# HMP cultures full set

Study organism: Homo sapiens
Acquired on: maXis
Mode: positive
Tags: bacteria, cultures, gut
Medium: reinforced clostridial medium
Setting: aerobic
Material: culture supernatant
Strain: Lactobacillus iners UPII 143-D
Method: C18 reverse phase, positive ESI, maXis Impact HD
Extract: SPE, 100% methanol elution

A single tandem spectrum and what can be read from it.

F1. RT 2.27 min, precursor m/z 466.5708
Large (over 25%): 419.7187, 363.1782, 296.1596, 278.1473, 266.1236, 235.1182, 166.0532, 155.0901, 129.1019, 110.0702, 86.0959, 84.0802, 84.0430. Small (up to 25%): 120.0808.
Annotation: By mass alone: 86.0959 C5H12N+, 84.0802 C5H10N+. Commonly read as 86.0959 (leucine or isoleucine immonium), 84.0802 (lysine or pipecolate immonium), though other structures fit. Formula: undetermined. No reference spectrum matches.
